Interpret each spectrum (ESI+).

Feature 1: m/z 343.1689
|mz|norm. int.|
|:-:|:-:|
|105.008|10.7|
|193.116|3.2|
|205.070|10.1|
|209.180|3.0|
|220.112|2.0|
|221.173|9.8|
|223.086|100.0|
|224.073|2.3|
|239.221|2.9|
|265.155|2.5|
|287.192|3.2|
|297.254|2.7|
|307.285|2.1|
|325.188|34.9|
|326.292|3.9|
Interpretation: Tentative composition C24H23O2+. A better scan would help confirm this. Much of the strong signal is not assigned to this ion. Retention time: 20.0 min.

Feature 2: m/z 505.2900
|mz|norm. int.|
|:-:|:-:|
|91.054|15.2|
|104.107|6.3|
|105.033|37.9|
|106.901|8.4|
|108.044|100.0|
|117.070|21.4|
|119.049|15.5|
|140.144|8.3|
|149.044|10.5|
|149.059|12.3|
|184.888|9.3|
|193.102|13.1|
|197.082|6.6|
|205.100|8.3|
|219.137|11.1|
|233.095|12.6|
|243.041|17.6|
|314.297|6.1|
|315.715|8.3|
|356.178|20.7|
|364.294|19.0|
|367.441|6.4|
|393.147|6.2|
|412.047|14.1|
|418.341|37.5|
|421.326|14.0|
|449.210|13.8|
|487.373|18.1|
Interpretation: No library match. No confident formula. By mass alone: 140.144 C9H18N+, 117.070 C9H9+, 104.107 C5H14NO+, 91.054 C7H7+. Retention time: 20.1 min.

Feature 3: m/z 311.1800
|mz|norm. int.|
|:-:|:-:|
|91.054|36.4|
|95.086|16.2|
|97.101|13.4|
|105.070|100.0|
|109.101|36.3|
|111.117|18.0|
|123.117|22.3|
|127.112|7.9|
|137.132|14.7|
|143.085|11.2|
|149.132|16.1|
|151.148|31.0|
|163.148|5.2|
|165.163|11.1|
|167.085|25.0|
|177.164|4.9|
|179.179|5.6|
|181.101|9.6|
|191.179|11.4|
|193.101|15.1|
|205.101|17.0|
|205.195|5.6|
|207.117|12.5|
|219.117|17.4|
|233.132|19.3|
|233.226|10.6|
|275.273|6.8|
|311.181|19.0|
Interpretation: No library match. Tentative formulas, best first: C24H23+ 0.51. Assuming C24H23+: assigned ions: 233.132 C18H17+, 219.117 C17H15+, 207.117 C16H15+, 205.101 C16H13+, 193.101 C15H13+, 181.101 C14H13+, 167.085 C13H11+, 143.085 C11H11+, 123.117 C9H15+, 111.117 C8H15+, 109.101 C8H13+, 105.070 C8H9+, 97.101 C7H13+, 95.086 C7H11+, 91.054 C7H7+. Mass differences fit C6H6 to 233.132. Retention time: 20.2 min.

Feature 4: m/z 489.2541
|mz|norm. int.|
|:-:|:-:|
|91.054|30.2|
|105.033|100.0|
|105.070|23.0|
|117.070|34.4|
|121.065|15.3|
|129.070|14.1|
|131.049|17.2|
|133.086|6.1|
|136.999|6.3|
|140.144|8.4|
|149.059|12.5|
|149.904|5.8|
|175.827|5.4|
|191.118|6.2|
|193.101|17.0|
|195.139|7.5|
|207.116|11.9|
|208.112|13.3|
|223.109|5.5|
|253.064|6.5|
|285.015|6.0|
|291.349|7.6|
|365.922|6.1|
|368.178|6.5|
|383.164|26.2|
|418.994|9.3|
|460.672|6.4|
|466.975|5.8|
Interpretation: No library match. Tentative formulas, best first: C21H37N4O9+ 0.08. By mass alone: 140.144 C9H18N+, 129.070 C10H9+, 117.070 C9H9+, 105.070 C8H9+, 91.054 C7H7+. Retention time: 20.2 min.

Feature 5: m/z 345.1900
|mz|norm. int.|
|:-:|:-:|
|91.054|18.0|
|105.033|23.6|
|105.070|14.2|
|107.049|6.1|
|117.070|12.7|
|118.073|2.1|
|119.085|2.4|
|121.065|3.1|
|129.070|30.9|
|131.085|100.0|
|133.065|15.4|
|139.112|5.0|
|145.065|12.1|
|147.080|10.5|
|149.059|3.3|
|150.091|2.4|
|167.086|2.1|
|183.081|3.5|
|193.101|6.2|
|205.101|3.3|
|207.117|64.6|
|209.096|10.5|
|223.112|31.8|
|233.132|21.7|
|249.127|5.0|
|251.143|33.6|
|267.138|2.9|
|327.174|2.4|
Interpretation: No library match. No confident formula. By mass alone: 131.085 C10H11+, 129.070 C10H9+, 117.070 C9H9+, 105.070 C8H9+, 91.054 C7H7+. Retention time: 20.2 min.

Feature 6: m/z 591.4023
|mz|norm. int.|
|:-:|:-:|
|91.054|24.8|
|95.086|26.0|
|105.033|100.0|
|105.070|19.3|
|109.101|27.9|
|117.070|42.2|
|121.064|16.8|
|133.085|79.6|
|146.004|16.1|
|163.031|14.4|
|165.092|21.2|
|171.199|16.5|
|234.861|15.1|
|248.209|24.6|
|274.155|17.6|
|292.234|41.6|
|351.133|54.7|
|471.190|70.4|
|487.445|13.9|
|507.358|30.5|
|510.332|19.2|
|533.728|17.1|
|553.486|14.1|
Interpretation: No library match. No confident formula. By mass alone: 117.070 C9H9+, 109.101 C8H13+, 105.070 C8H9+, 95.086 C7H11+, 91.054 C7H7+. Retention time: 20.5 min.

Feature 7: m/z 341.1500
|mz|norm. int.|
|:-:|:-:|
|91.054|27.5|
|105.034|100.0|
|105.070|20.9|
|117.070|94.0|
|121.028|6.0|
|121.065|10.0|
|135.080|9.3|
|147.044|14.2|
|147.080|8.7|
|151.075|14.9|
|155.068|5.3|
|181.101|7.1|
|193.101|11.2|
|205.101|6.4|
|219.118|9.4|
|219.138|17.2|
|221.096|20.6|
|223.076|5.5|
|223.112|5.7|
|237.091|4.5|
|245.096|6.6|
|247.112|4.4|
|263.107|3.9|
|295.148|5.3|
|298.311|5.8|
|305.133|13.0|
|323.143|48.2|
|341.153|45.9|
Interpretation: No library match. No confident formula. By mass alone: 117.070 C9H9+, 105.070 C8H9+, 91.054 C7H7+. Retention time: 20.5 min.

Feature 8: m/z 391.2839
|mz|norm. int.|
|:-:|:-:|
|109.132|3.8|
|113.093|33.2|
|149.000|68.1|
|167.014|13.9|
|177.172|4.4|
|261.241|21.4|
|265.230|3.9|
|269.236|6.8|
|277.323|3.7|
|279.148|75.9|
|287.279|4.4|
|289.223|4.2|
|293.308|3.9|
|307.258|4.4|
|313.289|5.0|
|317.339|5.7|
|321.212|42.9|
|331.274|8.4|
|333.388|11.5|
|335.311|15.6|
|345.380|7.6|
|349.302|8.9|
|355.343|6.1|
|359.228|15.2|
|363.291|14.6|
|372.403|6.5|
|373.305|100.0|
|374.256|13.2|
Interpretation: Tentative composition C24H39O4+. A better scan would help confirm this. Much of the strong signal is not assigned to this ion. Retention time: 20.6 min.

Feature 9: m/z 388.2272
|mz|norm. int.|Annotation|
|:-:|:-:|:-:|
|91.054|5.4|C7H7+|
|92.058|1.8||
|96.090|0.6||
|105.034|0.9|C7H5O+|
|105.070|1.1|C8H9+|
|117.070|1.3|C9H9+|
|129.070|8.9|C10H9+|
|130.073|5.0||
|133.087|0.8||
|139.108|0.5||
|144.089|0.7||
|193.101|3.4|C15H13+|
|194.104|4.2||
|201.127|1.3|C14H17O+|
|207.117|2.4|C16H15+|
|208.120|3.6||
|220.120|1.4||
|233.132|2.1|C18H17+|
|234.136|1.9||
|246.132|0.6||
|269.247|3.2||
|332.170|0.8||
|346.181|0.9|C23H24NO2+|
|356.201|4.0|C25H26NO+|
|369.240|5.2||
|370.245|1.6||
|370.308|1.2||
|388.229|100.0|C26H30NO2+ (precursor)|
Interpretation: Tentative composition C26H30NO2+. Retention time: 20.7 min.
Candidates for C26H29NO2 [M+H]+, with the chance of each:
Droloxifene, CCC(=C(c1ccc(OCCN(C)C)cc1)c1cccc(O)c1)c1ccccc1 0.07
4-Hydroxytamoxifen, CCC(=C(c1ccc(O)cc1)c1ccc(OCCN(C)C)cc1)c1ccccc1 0.05
tamoxifen N-oxide, CCC(=C(c1ccccc1)c1ccc(OCC[N+](C)(C)[O-])cc1)c1ccccc1 0.03
not listed 0.85

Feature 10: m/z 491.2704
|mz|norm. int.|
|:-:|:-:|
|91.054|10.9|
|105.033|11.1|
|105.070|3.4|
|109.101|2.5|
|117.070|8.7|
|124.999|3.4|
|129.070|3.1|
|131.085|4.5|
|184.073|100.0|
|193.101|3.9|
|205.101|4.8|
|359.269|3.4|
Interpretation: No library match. No confident formula. By mass alone: 117.070 C9H9+, 91.054 C7H7+. Retention time: 20.7 min.

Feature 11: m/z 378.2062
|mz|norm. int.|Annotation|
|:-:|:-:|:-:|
|91.054|35.5|C7H7+|
|91.902|2.9||
|105.033|4.3|C7H5O+|
|105.070|100.0|C8H9+|
|109.101|4.1|C8H13+|
|123.117|2.8||
|129.070|53.7|C10H9+|
|131.086|12.1|C10H11+|
|133.088|3.4||
|135.081|4.6|C9H11O+|
|143.085|39.5|C11H11+|
|163.126|2.6||
|165.202|2.8||
|179.086|7.8|C14H11+|
|205.077|2.8||
|221.132|55.0|C17H17+|
|224.916|3.3||
|240.231|2.7||
|249.024|2.7||
|251.128|3.0||
|258.184|5.3|C17H24NO+|
|322.179|4.8|C21H24NO2+|
|332.238|4.4||
|350.341|13.8||
|360.295|4.3||
Interpretation: Likely formula C24H24O3 ([M+NH4]+, ion C24H28NO3+). Retention time: 20.8 min.

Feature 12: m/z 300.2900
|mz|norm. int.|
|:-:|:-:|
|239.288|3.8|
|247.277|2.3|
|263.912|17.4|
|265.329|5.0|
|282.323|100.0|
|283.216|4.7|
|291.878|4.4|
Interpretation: Composition C18H38NO2+; not identified further. Much of the strong signal is not assigned to this ion. Retention time: 20.9 min.

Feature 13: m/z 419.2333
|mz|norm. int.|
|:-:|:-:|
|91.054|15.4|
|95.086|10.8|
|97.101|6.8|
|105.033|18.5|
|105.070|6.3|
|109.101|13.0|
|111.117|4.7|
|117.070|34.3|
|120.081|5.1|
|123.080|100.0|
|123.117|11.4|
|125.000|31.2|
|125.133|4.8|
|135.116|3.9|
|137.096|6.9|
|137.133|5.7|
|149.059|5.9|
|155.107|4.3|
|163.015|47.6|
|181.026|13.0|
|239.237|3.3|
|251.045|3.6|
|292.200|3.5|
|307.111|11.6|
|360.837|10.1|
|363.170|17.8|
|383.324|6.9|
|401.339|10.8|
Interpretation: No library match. Tentative formulas, best first: C24H36O4P+ 0.12. Mass differences fit C4H8 to 363.170. By mass alone: 137.133 C10H17+, 137.096 C9H13O+, 123.117 C9H15+, 120.081 C8H10N+, 117.070 C9H9+, 109.101 C8H13+, 105.070 C8H9+, 97.101 C7H13+, 95.086 C7H11+, 91.054 C7H7+. Retention time: 20.9 min.

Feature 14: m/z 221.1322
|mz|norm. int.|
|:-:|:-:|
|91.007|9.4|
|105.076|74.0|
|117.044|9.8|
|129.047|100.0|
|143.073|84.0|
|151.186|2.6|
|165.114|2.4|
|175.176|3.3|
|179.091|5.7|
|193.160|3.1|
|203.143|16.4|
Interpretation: Composition C17H17+; not identified further. A better scan would help confirm this. Much of the strong signal is not assigned to this ion. Retention time: 20.9 min.

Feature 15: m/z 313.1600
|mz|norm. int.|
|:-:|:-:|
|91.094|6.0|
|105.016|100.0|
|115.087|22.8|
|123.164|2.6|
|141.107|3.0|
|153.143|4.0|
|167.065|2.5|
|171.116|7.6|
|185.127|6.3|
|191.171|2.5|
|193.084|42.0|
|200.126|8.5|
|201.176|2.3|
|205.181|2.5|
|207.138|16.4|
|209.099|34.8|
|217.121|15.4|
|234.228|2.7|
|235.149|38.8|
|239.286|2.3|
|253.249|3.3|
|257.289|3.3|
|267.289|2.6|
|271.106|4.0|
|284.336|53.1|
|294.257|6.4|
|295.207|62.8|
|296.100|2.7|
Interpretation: Composition C23H21O+; not identified further. A better scan would help confirm this. Much of the strong signal is not assigned to this ion. Retention time: 21.0 min.

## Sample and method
Organism or sample type: Homo sapiens
Acquired on: LTQ Orbitrap Velos
Preparation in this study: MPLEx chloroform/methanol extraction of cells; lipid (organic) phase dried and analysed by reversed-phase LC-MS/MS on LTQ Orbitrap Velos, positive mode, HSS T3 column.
Study design: Lipidomics of primary human airway epithelial cells infected with recombinant icMERS-CoV or mock-treated, sampled over a 0 to 48 h time course. The design compares infected with time-matched mock cells to define the host lipid response.
Treatment: icMERS-CoV infection
Time: 12 h
Extract: MPLEx chloroform/methanol, lipid phase
Material: primary human airway epithelial cells
Method: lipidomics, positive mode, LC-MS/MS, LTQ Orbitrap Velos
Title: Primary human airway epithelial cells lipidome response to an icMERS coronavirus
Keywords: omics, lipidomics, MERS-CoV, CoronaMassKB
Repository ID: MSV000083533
